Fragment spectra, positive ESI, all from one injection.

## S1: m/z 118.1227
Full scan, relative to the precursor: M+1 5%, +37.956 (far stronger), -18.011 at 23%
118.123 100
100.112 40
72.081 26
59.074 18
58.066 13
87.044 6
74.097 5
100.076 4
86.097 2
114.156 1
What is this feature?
Tentatively N,N-Diethylethanolamine, CCN(CC)CCO or a related isomer (C6H15NO, [M+H]+). Eluted at 14.1 min. Energy setting: 30.
Fragment ions: 118.123 precursor; 100.112 C6H14N+ loss of H2O; 86.097 C5H12N+ loss of CH4O; 74.097 C4H12N+ loss of C2H4O; 72.081 C4H10N+ loss of C2H6O; 58.066 C3H8N+ loss of C3H8O
Candidates for C6H15NO [M+H]+, with the chance of each: N,N-Diethylethanolamine, CCN(CC)CCO (40%); other (60%)

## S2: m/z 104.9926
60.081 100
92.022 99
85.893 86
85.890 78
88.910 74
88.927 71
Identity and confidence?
Likely inorganic or metal-containing ion. The spectrum may be mixed. Eluted at 14.4 min. Energy setting: 30.

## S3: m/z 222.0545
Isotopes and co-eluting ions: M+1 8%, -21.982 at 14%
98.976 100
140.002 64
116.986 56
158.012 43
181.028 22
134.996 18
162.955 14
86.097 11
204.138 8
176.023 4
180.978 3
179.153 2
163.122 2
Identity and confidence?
Likely calcium adduct ion: CaC8H12N3O2+. Eluted at 14.4 min. Energy setting: 30.

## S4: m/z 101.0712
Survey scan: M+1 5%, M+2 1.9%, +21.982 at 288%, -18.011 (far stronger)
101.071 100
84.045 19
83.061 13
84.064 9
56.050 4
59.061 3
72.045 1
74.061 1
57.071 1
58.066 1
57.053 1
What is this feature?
Likely formula C4H8N2O ([M+H]+, ion C4H9N2O+). Eluted at 15.5 min. Energy setting: 30.
Fragment ions: 101.071 precursor; 84.045 C4H6NO+ loss of NH3; 83.061 C4H7N2+ loss of H2O; 74.061 C3H8NO+ loss of HCN; 72.045 C3H6NO+ loss of CH3N; 59.061 C2H7N2+ loss of C2H2O; 56.050 C3H6N+ loss of CH3NO

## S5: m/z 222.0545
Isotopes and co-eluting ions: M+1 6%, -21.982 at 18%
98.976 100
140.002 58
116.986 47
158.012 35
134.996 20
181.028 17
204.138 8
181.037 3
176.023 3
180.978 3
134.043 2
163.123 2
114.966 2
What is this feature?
Likely calcium adduct ion: CaC8H12N3O2+. Eluted at 15.8 min. Energy setting: 30.

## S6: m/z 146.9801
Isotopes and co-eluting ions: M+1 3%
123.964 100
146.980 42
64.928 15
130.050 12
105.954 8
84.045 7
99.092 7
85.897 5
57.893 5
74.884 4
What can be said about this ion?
Likely inorganic or metal-containing ion. Eluted at 15.9 min. Energy setting: 30.

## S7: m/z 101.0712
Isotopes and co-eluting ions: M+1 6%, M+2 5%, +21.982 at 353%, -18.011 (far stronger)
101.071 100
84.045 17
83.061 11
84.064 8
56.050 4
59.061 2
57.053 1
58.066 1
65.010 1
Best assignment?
Likely formula C4H8N2O ([M+H]+, ion C4H9N2O+). Eluted at 16.6 min. Energy setting: 30.
Fragment ions: 101.071 precursor; 84.045 C4H6NO+ loss of NH3; 83.061 C4H7N2+ loss of H2O; 59.061 C2H7N2+ loss of C2H2O; 58.066 C3H8N+ loss of HNCO; 56.050 C3H6N+ loss of CH3NO

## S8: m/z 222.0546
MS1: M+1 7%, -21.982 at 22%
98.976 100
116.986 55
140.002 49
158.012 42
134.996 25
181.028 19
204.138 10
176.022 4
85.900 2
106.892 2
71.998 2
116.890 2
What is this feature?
Likely calcium adduct ion: CaC8H12N3O2+. Eluted at 16.7 min. Energy setting: 30.

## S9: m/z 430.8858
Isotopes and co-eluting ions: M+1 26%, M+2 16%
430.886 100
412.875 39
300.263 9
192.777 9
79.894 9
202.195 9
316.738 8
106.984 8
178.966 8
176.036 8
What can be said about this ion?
Likely inorganic or metal-containing ion. Eluted at 16.8 min. Energy setting: 30.

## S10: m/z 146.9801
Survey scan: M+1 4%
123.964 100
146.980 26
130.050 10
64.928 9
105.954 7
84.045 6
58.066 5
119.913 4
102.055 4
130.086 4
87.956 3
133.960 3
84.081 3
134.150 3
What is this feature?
Likely inorganic or metal-containing ion. Eluted at 17.0 min. Energy setting: 30.

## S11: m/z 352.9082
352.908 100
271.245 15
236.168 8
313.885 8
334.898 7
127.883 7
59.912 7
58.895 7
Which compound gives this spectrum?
Likely inorganic or metal-containing ion. Eluted at 20.6 min. Energy setting: 30.

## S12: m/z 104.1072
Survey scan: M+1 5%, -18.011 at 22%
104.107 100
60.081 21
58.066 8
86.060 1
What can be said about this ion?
Likely Choline, C[N+](C)(C)CCO (C5H14NO, [M]+). A better scan would help confirm this. Eluted at 20.7 min. Energy setting: 30.
Fragment ions: 104.107 precursor; 60.081 C3H10N+ protonated trimethylamine; 58.066 C3H8N+ dimethyliminium
Candidates for C5H14NO [M]+, with the chance of each: Choline, C[N+](C)(C)CCO (87%); other (13%)

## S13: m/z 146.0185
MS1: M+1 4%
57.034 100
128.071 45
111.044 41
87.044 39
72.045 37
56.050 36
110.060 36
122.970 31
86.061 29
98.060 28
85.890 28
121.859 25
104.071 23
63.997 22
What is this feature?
Unassigned. Eluted at 21.0 min. Energy setting: 30.

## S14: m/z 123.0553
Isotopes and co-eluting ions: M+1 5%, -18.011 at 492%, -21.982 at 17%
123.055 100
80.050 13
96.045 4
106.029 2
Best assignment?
Likely Nicotinamide, NC(=O)c1cccnc1 (C6H6N2O, [M+H]+). Class: Pyridines and derivatives. Eluted at 21.7 min. Energy setting: 30.
Fragment ions: 123.055 precursor; 106.029 C6H4NO+ loss of NH3; 96.045 C5H6NO+ loss of HCN; 80.050 C5H6N+ loss of HNCO
Candidates for C6H6N2O [M+H]+, with the chance of each: Nicotinamide, NC(=O)c1cccnc1 (73%); other (27%)

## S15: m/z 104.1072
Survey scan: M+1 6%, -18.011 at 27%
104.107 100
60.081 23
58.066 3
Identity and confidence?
Ion formula probably C5H14NO+. Eluted at 21.9 min. Energy setting: 30.
Fragment ions: 104.107 precursor; 60.081 C3H10N+ loss of C2H4O; 58.066 C3H8N+ loss of C2H6O

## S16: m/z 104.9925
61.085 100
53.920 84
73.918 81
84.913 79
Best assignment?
Likely inorganic or metal-containing ion. The spectrum may be mixed. Eluted at 22.9 min. Energy setting: 30.

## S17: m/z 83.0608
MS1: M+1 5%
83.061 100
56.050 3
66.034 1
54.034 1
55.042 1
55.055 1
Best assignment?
Precursor loses NH3 to 66.034, HCN to 56.050. Eluted at 23.0 min. Energy setting: 30.

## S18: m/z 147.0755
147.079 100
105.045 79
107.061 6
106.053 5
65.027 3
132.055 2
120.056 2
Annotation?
No annotation. The spectrum may be mixed. Eluted at 23.3 min. Energy setting: 30.

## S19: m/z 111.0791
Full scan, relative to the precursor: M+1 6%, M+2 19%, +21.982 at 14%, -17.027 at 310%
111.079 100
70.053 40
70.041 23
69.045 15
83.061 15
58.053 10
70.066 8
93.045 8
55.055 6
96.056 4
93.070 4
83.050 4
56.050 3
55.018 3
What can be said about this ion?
Fragments with one fitting formula: 96.056 C4H6N3+, 93.070 C7H9+, 83.061 C4H7N2+. Eluted at 23.3 min. Energy setting: 30.

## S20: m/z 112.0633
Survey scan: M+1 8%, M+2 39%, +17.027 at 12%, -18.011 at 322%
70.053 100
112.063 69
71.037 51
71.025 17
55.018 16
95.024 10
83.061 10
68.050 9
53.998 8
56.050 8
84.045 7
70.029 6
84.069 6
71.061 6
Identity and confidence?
Precursor loses C2H2O to 70.053. Fragments with one fitting formula: 84.045 C4H6NO+, 83.061 C4H7N2+, 68.050 C4H6N+. Eluted at 23.3 min. Energy setting: 30.

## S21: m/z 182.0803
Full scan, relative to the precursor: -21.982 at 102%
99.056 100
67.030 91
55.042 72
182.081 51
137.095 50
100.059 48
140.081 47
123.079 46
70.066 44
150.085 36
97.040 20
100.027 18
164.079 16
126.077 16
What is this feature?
Fragments with one fitting formula: 140.081 C6H10N3O+. Eluted at 23.4 min. Energy setting: 30.

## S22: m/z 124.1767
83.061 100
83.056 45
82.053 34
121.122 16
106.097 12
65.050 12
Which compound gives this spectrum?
Not annotated. The spectrum may be mixed. Eluted at 23.9 min. Energy setting: 30.

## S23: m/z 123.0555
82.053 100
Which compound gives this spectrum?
Composition C6H7N2O+; not identified further. A better scan would help confirm this. The spectrum may be mixed. Eluted at 24.8 min. Energy setting: 30.

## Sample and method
Source: Mus musculus
Mass spectrometer: Thermo Q Exactive HF-X Orbitrap
This injection: treatment: fed (control); method: HILIC positive mode; material: Liver; extract: acetonitrile/methanol/water 4/4/2; genotype: wild type; chromatography: HILIC; Merck ZIC-HILIC (2.1x100 mm, 3.5 μm)
Dataset: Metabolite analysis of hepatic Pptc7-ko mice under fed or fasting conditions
